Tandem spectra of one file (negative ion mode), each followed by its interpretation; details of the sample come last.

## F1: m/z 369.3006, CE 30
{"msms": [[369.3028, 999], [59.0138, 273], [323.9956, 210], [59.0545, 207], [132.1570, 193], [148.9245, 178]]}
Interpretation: Composition C22H41O4-; not identified further. The spectrum may be mixed. RT = 8.8 min

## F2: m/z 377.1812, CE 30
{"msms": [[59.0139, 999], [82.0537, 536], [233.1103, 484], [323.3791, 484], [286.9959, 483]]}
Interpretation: Best ion formula, uncertain: C17H29O9-. A better scan would help confirm this. Some main peaks are unassigned, so the spectrum may be mixed. The spectrum may be mixed. RT = 8.9 min

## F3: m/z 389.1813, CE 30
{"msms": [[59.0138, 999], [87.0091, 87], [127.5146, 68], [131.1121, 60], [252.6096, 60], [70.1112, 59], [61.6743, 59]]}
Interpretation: Composition C18H29O9-; not identified further. The spectrum may be mixed. RT = 8.8 min.
Peak formulas, by exact mass: 87.0091 C3H3O3- | 59.0138 C2H3O2-

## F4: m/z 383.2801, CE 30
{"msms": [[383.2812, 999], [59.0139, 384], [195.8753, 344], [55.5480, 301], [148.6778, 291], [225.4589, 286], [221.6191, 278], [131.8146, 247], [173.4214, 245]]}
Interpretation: Best ion formula, uncertain: C22H39O5-. A better scan would help confirm this. Some main peaks are unassigned, so the spectrum may be mixed. The spectrum may be mixed. RT = 8.8 min

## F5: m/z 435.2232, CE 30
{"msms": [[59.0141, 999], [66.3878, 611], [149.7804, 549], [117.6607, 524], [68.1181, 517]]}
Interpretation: Composition C20H35O10-; not identified further. A better scan would help confirm this. Some main peaks are unassigned, so the spectrum may be mixed. The spectrum may be mixed. RT = 8.8 min

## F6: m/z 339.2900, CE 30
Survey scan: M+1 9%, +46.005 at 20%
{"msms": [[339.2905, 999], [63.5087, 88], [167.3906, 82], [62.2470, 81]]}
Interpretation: Best ion formula, uncertain: C21H39O3-. A better scan would help confirm this. RT = 8.8 min

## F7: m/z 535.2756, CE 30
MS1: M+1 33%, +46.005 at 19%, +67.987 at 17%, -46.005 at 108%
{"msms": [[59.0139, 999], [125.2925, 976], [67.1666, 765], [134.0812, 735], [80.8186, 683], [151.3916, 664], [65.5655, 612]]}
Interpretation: Best ion formula, uncertain: C25H43O12-. This ion alone may not settle the call. Some main peaks are unassigned, so the spectrum may be mixed. RT = 8.8 min

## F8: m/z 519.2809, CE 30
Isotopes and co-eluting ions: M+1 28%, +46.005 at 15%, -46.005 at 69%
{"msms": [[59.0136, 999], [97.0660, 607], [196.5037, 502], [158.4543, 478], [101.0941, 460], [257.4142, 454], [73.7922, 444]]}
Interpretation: Best ion formula, uncertain: C25H43O11-. This ion alone may not settle the call. Some main peaks are unassigned, so the spectrum may be mixed. RT = 8.8 min

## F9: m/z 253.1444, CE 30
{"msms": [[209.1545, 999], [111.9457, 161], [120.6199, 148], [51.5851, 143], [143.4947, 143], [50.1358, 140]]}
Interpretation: C14H21O4-; most likely C14H22O4 as [M-H]-. No structure assigned. A better scan would help confirm this. The spectrum may be mixed. RT = 8.9 min.
Structure candidates for C14H22O4 [M-H]-, most likely first: C=C1C(=O)OC(CCCCCCCC)C1C(=O)O (23%) | 4-methyl-2-octyl-5-oxo-2H-furan-3-carboxylic acid, CCCCCCCCC1OC(=O)C(C)=C1C(=O)O (3%) | not listed (74%)
Peak formulas, by exact mass: 209.1545 C13H21O2- (loss of CO2)

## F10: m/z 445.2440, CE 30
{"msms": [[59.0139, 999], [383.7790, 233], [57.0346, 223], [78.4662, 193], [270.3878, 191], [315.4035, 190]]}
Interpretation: Best ion formula, uncertain: C22H37O9-. A better scan would help confirm this. The spectrum may be mixed. RT = 8.8 min.
Peak formulas, by exact mass: 59.0139 C2H3O2- | 57.0346 C3H5O-

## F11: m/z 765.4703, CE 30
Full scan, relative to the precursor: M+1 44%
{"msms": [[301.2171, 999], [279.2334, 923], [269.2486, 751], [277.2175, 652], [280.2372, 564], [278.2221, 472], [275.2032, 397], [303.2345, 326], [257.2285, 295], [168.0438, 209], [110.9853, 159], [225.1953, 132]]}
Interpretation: C42H70O10P-; most likely C42H71O10P as [M-H]-. No structure assigned. Likely class: Glycerophospholipids. RT = 8.9 min.
Peak formulas, by exact mass: 301.2171 C20H29O2- | 279.2334 C18H31O2- | 277.2175 C18H29O2- | 269.2486 C17H33O2- | 257.2285 C19H29- | 168.0438 C8H8O4-• | 110.9853 CH4O4P-

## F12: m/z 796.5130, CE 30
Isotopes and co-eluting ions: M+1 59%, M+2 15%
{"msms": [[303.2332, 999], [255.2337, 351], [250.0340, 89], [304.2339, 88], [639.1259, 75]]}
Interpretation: Tentatively the lipid PE 38:5;O2 (C43H76NO10P, [M-H]-). RT = 8.9 min.
Peak formulas, by exact mass: 303.2332 C20H31O2- | 255.2337 C16H31O2- | 250.0340 C4H13NO9P-

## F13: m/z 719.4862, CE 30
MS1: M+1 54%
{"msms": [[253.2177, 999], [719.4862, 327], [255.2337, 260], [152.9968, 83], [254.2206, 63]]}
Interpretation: Best ion formula, uncertain: C38H72O10P-. RT = 8.8 min.
Peak formulas, by exact mass: 719.4862 C38H72O10P- (precursor) | 255.2337 C16H31O2- | 253.2177 C16H29O2-

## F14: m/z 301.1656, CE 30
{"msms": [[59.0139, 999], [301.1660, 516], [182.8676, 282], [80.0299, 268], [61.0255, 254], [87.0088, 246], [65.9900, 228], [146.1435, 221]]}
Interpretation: Best ion formula, uncertain: C15H25O6-. The spectrum may be mixed. RT = 8.8 min

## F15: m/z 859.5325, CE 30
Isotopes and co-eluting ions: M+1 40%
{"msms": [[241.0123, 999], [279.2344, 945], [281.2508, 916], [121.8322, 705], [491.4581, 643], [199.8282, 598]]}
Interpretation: C45H80O13P-; most likely C45H81O13P as [M-H]-. No structure assigned. RT = 8.9 min

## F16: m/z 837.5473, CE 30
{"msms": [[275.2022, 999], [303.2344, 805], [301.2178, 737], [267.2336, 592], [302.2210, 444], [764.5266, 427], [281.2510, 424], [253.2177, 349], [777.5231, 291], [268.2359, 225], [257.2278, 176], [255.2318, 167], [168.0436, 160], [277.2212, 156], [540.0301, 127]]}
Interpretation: Best ion formula, uncertain: C46H79NO10P-. What was isolated is the M+1 isotope of that ion. RT = 8.9 min

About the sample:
Species: Caenorhabditis elegans
MS platform: Thermo Orbitrap ID-X Tribrid
Preparation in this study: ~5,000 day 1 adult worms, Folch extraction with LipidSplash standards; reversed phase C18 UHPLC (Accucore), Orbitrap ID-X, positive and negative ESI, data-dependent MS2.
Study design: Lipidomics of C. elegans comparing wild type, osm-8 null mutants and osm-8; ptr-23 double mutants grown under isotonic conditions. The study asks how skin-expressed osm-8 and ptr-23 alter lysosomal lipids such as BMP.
Material: whole worms (day 1 adults)
Medium: NGM plates with OP50, 51 mM NaCl
Genotype: wild type
Time: day 1 adult
Method: negative mode lipidomics, C18
Data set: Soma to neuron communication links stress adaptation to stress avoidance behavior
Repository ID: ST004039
